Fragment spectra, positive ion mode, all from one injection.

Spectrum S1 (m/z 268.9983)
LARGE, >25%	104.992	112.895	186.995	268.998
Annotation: Reads as salt cluster ion (C6H9O6Na4+). Estimated probability 0.97. tR 0.4 min.

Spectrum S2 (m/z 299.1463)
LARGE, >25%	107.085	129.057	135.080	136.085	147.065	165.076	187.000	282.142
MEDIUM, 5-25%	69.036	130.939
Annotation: Fragments with one fitting formula: 107.085 C8H11+. No confident formula. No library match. tR 0.5 min.

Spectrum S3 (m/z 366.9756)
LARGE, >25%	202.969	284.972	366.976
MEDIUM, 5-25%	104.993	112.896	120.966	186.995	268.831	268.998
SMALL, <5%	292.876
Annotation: Likely inorganic or metal-containing ion. Estimated probability 0.80. tR 0.4 min.

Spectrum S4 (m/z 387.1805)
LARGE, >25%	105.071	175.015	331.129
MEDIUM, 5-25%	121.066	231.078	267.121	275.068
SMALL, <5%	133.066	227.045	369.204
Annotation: Fragments with one fitting formula: 121.066 C8H9O+, 105.071 C8H9+. No confident formula. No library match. tR 0.6 min.

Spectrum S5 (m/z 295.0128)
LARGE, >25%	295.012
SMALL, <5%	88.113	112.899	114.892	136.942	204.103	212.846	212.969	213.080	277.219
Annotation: Likely inorganic or metal-containing ion. A better scan would help confirm this. Estimated probability 0.78. tR 0.4 min.

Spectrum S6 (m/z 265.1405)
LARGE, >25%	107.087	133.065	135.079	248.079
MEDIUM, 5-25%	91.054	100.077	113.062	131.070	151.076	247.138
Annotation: Fragments with one fitting formula: 107.087 C8H11+. No confident formula. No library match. tR 0.5 min.

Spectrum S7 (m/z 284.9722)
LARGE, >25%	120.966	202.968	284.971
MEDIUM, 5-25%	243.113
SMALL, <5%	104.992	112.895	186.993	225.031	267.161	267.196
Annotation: Likely inorganic or metal-containing ion. Estimated probability 0.80. tR 0.4 min.

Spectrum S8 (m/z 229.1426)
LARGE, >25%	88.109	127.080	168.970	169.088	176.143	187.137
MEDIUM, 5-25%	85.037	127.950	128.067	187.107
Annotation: No confident formula. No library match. tR 0.1 min.

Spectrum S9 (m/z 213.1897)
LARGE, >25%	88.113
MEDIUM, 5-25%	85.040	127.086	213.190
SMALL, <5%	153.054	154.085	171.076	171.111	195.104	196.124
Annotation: No confident formula. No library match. tR 0.3 min.

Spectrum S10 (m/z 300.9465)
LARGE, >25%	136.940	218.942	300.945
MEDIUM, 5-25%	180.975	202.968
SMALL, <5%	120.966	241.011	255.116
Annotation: Likely inorganic or metal-containing ion. Estimated probability 0.80. tR 0.4 min.

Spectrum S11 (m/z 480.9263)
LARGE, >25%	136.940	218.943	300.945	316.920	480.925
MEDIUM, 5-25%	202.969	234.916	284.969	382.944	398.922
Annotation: Likely inorganic or metal-containing ion. Estimated probability 0.80. tR 0.4 min.

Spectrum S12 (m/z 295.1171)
LARGE, >25%	133.065 [C9H9O+]	277.215	295.119 [C15H19O6+ precursor]
MEDIUM, 5-25%	105.070 [C8H9+]	127.039 [C6H7O3+]	149.023 [C8H5O3+]	212.110	231.213	277.109	277.141
Annotation: The ion is C15H19O6+. A better scan would help confirm this. Estimated probability 0.94. tR 0.6 min.

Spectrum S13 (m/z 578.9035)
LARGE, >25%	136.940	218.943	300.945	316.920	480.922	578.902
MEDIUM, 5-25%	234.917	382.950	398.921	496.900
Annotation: Likely inorganic or metal-containing ion. Estimated probability 0.80. tR 0.4 min.

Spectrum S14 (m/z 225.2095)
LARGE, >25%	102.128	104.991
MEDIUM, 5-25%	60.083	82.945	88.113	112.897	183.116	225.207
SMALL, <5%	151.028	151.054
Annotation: Fragments with one fitting formula: 102.128 C6H16N+, 88.113 C5H14N+. No confident formula. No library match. tR 0.4 min.

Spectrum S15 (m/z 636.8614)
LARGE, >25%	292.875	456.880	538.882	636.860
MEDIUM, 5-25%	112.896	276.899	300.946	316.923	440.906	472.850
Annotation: Likely inorganic or metal-containing ion. Estimated probability 0.80. tR 0.4 min.

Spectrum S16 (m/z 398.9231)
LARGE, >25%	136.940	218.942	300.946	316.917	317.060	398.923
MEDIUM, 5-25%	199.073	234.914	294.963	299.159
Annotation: Likely inorganic or metal-containing ion. Estimated probability 0.80. tR 0.4 min.

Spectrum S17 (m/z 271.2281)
LARGE, >25%	253.218 [C16H29O2+]
MEDIUM, 5-25%	95.089	135.083	139.114	184.099	217.193	225.223 [C15H29O+]	235.206 [C16H27O+]	254.149	254.173
Annotation: Ion C16H31O3+, likely [M+H]+ of C16H30O3; structure open. A better scan would help confirm this. Estimated probability 0.72. tR 0.6 min.
Candidates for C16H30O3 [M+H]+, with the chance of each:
8-Oxohexadecanoic acid, CCCCCCCCC(=O)CCCCCCC(=O)O: 0.12
10-keto palmitic acid, CCCCCCC(=O)CCCCCCCCC(=O)O: 0.04
other: 0.84

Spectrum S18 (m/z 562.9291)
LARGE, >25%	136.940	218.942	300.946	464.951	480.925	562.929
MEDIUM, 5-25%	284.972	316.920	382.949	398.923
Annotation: Likely inorganic or metal-containing ion. Estimated probability 0.80. tR 0.4 min.

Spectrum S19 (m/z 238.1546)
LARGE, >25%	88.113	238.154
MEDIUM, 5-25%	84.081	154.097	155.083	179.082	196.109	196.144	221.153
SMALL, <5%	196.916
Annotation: Losses from the precursor: C2H2O to 196.144, C3H6 to 196.109, C3H9N to 179.082. Formula candidates: C12H20N3O2+ (71% of fragment height). Assuming C12H20N3O2+: peaks explained: 196.144 C10H18N3O+, 196.109 C9H14N3O2+, 179.082 C9H11N2O2+, 154.097 C7H12N3O+, 88.113 C5H14N+, 84.081 C5H10N+. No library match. tR 0.1 min.

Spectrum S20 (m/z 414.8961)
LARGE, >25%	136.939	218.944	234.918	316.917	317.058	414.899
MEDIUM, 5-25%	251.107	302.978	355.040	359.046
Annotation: Likely inorganic or metal-containing ion. A better scan would help confirm this. Estimated probability 0.52. tR 0.4 min.

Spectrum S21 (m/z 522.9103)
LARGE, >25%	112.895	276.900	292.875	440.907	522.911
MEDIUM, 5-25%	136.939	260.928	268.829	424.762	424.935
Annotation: Likely inorganic or metal-containing ion. Estimated probability 0.80. tR 0.4 min.

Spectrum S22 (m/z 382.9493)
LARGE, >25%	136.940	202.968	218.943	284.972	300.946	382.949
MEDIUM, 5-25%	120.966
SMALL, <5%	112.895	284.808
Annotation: Likely inorganic or metal-containing ion. Estimated probability 0.80. tR 0.4 min.

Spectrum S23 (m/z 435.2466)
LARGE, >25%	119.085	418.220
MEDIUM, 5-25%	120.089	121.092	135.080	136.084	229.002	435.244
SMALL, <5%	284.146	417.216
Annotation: Losses from the precursor: NH3 to 418.220. Fragments with one fitting formula: 119.085 C9H11+. Formula candidates: C21H36N2NaO6+ (79% of fragment height); C18H35N4O8+ (79% of fragment height). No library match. tR 0.6 min.

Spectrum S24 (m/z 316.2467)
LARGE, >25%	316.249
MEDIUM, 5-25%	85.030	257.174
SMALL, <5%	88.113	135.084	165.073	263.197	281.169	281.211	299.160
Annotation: The ion is C17H34NO4+. tR 0.5 min.

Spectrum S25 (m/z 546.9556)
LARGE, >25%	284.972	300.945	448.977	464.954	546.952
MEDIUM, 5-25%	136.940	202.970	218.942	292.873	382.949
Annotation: Likely inorganic or metal-containing ion. Estimated probability 0.80. tR 0.4 min.

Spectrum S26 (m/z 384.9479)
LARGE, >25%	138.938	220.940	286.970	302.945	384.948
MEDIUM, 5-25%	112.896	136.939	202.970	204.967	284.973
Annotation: Likely inorganic or metal-containing ion. Estimated probability 0.80. tR 0.4 min.

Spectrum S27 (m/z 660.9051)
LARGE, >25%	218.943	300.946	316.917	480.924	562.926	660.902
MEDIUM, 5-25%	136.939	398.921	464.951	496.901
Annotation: Likely inorganic or metal-containing ion. Estimated probability 0.80. tR 0.4 min.

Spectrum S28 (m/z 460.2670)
LARGE, >25%	119.086 [C9H11+]	415.211 [C24H31O6+]	460.270 [C26H38NO6+ precursor]
MEDIUM, 5-25%	135.080 [C9H11O+]	281.138 [C15H21O5+]
SMALL, <5%	74.098	107.086	129.055	147.064	397.202
Annotation: Best ion formula, uncertain: C26H38NO6+. Estimated probability 0.59. tR 0.5 min.

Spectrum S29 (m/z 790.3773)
LARGE, >25%	387.180 [C22H27O6+]	404.207 [C22H30NO6+]	790.378 [C44H56NO12+ precursor]
MEDIUM, 5-25%	105.071 [C8H9+]	267.122 [C14H19O5+]
SMALL, <5%	121.066	281.104
Annotation: Best ion formula, uncertain: C44H56NO12+. This ion alone may not settle the call. Estimated probability 0.64. tR 0.5 min.

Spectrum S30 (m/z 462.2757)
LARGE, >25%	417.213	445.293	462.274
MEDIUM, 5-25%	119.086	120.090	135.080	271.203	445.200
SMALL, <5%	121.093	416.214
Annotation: Best ion formula, uncertain: C28H36N3O3+. A better scan would help confirm this. tR 0.6 min.

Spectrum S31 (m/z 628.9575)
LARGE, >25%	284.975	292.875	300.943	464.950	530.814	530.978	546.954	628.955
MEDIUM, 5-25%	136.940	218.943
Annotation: Likely inorganic or metal-containing ion. Estimated probability 0.80. tR 0.4 min.

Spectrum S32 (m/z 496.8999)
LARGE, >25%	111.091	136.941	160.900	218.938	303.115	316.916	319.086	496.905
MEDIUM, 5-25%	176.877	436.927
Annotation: Likely inorganic or metal-containing ion. A better scan would help confirm this. Estimated probability 0.74. tR 0.4 min.

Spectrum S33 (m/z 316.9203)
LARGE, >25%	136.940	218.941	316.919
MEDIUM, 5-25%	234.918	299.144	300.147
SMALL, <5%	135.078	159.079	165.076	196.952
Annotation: Reads as salt cluster ion (C4H9O8PNaK2+). Estimated probability 0.97. tR 0.4 min.

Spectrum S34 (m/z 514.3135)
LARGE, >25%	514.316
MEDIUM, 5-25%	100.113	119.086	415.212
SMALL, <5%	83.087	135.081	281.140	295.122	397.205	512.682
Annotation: Fragments with one fitting formula: 135.081 C9H11O+, 119.086 C9H11+, 100.113 C6H14N+. Formula candidates: C30H44NO6+ (84% of fragment height). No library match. tR 0.5 min.

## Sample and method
Sample origin: Homo sapiens
Study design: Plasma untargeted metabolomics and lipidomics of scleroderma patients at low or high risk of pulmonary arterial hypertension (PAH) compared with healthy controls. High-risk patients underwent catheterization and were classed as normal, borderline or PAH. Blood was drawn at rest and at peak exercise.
This injection: clinical group: healthy control; treatment: rest; method: reversed-phase LC-MS, positive mode, QTOF; material: plasma
Dataset: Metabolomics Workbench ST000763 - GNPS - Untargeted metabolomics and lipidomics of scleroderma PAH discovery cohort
